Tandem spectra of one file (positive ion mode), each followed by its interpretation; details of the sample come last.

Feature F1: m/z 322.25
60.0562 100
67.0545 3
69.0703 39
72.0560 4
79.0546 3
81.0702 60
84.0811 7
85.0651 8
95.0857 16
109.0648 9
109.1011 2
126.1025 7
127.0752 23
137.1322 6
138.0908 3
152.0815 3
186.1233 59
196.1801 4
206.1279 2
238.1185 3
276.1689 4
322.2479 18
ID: Small ions: 137.1322 C10H17+, 109.0648 C7H9O+, 95.0857 C7H11+, 85.0651 C5H9O+, 84.0811 C5H10N+, 81.0702 C6H9+, 69.0703 C5H9+. No formula scored well. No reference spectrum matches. RT = 3.7 min

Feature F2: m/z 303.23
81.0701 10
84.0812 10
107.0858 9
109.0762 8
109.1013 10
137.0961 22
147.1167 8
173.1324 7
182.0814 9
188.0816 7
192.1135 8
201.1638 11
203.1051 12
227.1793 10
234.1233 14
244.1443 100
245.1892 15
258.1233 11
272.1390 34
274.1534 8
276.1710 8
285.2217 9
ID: Small ions: 173.1324 C13H17+, 147.1167 C11H15+, 137.0961 C9H13O+, 109.1013 C8H13+, 107.0858 C8H11+, 84.0812 C5H10N+, 81.0701 C6H9+. No formula scored well. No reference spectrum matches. RT = 3.7 min

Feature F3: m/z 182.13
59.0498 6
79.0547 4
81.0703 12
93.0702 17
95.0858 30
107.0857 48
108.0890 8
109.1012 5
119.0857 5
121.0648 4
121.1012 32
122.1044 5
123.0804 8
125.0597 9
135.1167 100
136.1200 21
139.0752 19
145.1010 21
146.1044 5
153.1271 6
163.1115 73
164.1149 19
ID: Small ions: 135.1167 C10H15+, 125.0597 C7H9O2+, 123.0804 C8H11O+, 121.1012 C9H13+, 107.0857 C8H11+, 95.0858 C7H11+, 93.0702 C7H9+, 81.0703 C6H9+, 59.0498 C3H7O+. No formula scored well. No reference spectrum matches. RT = 3.7 min

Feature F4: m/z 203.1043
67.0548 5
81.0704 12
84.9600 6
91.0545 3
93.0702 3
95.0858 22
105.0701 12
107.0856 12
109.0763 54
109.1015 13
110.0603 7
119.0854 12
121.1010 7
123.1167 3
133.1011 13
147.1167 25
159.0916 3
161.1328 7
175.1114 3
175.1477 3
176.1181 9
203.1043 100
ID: Small ions: 159.0916 C10H11N2+, 147.1167 C11H15+, 133.1011 C10H13+, 123.1167 C9H15+, 121.1010 C9H13+, 119.0854 C9H11+, 110.0603 C6H8NO+, 109.1015 C8H13+, 109.0763 C6H9N2+, 107.0856 C8H11+, 105.0701 C8H9+, 95.0858 C7H11+, 93.0702 C7H9+, 91.0545 C7H7+, 81.0704 C6H9+, 67.0548 C5H7+. No formula scored well. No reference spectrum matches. RT = 3.7 min

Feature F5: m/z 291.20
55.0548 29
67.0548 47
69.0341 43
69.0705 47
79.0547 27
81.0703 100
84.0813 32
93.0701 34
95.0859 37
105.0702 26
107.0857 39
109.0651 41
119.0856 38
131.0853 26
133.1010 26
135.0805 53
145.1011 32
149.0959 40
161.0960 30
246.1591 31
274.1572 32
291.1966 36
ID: Small ions: 84.0813 C5H10N+, 81.0703 C6H9+, 79.0547 C6H7+, 69.0705 C5H9+, 69.0341 C4H5O+, 67.0548 C5H7+, 55.0548 C4H7+. Possible markers: 84.0813 (lysine or pipecolate immonium). No formula scored well. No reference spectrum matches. RT = 3.7 min

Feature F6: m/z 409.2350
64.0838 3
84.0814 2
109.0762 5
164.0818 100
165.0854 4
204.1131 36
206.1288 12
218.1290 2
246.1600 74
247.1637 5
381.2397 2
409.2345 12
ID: No formula scored well. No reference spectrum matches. RT = 3.7 min

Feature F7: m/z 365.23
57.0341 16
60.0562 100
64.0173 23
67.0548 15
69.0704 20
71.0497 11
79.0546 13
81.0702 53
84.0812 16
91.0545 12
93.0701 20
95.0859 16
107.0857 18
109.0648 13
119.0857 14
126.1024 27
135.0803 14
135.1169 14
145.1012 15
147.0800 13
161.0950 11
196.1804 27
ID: Small ions: 145.1012 C11H13+, 135.1169 C10H15+, 119.0857 C9H11+, 109.0648 C7H9O+, 107.0857 C8H11+, 95.0859 C7H11+, 93.0701 C7H9+, 91.0545 C7H7+, 84.0812 C5H10N+, 81.0702 C6H9+, 79.0546 C6H7+, 71.0497 C4H7O+, 69.0704 C5H9+, 67.0548 C5H7+, 57.0341 C3H5O+. Possible markers: 84.0812 (lysine or pipecolate immonium). No formula scored well. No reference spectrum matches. RT = 3.8 min

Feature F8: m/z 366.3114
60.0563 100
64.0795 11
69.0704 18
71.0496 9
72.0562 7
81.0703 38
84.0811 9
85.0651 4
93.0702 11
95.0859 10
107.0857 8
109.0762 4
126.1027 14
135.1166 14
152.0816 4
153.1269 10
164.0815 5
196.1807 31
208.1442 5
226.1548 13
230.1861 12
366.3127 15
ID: Small ions: 135.1166 C10H15+, 107.0857 C8H11+, 95.0859 C7H11+, 93.0702 C7H9+, 84.0811 C5H10N+, 81.0703 C6H9+, 71.0496 C4H7O+, 69.0704 C5H9+. No formula scored well. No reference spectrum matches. RT = 3.8 min

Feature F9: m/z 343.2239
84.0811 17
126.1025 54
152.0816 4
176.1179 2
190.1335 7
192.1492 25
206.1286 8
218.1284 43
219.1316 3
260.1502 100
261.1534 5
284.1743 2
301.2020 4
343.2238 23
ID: Small ions: 84.0811 C5H10N+. Possible markers: 84.0811 (lysine or pipecolate immonium). No formula scored well. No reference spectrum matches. RT = 3.8 min

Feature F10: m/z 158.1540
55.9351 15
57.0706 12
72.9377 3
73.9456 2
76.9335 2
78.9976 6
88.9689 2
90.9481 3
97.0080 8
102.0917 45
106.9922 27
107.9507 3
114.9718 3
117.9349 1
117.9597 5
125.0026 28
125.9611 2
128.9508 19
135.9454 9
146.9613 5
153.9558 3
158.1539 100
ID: Small ions: 102.0917 C5H12NO+, 57.0706 C4H9+. No formula scored well. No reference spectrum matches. RT = 3.9 min

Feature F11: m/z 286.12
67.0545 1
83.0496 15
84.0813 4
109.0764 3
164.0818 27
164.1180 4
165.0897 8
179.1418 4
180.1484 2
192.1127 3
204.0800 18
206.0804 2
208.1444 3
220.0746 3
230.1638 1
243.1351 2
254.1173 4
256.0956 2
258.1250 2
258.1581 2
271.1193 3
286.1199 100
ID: Small ions: 164.1180 C9H14N3+, 109.0764 C6H9N2+, 84.0813 C5H10N+, 83.0496 C5H7O+, 67.0545 C5H7+. No formula scored well. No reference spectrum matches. RT = 3.9 min

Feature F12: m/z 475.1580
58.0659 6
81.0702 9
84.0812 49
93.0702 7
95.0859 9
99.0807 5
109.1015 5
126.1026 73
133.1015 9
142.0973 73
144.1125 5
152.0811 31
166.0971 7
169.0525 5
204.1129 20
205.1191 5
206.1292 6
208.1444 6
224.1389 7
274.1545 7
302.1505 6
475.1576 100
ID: Small ions: 166.0971 C8H12N3O+, 142.0973 C6H12N3O+, 133.1015 C10H13+, 109.1015 C8H13+, 99.0807 C6H11O+, 95.0859 C7H11+, 93.0702 C7H9+, 84.0812 C5H10N+, 81.0702 C6H9+, 58.0659 C3H8N+. Possible markers: 84.0812 (lysine or pipecolate immonium). No formula scored well. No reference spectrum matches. RT = 3.9 min

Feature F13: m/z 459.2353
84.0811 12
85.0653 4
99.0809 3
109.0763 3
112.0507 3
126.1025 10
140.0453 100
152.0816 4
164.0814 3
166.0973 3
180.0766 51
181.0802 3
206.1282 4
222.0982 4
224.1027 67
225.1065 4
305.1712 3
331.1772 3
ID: Small ions: 140.0453 C5H6N3O2+, 84.0811 C5H10N+. No formula scored well. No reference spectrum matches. RT = 3.9 min

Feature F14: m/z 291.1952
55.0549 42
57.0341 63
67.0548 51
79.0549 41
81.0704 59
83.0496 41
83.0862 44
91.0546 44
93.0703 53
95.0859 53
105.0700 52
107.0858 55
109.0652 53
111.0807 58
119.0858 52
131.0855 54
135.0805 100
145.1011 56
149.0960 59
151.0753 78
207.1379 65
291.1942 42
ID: Small ions: 145.1011 C11H13+, 135.0805 C9H11O+, 131.0855 C10H11+, 119.0858 C9H11+, 111.0807 C7H11O+, 109.0652 C7H9O+, 107.0858 C8H11+, 105.0700 C8H9+, 95.0859 C7H11+, 93.0703 C7H9+, 91.0546 C7H7+, 83.0862 C6H11+, 83.0496 C5H7O+, 81.0704 C6H9+, 79.0549 C6H7+, 67.0548 C5H7+, 57.0341 C3H5O+, 55.0549 C4H7+. Possible markers: 91.0546 (benzyl or tropylium). No formula scored well. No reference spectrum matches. RT = 4.0 min

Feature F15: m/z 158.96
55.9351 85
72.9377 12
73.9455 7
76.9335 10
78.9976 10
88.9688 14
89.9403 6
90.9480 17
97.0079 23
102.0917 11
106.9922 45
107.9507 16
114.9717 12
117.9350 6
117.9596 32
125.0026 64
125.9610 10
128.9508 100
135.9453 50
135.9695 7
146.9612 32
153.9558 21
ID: Likely inorganic or metal-containing ion. RT = 4.0 min

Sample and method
Organism: Euphorbiaceae
Mass spectrometer: Q-Exactive Plus
Preparation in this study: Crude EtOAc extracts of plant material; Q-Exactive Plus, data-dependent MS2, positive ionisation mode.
Setting: New Caledonia
Method: Q-Exactive Plus, ddMS2, positive mode
Extract: ethyl acetate
Material: plant crude extract
Project: New Caledonian Euphorbiaceae part1
Keywords: euphorbiaceae, new-caledonia
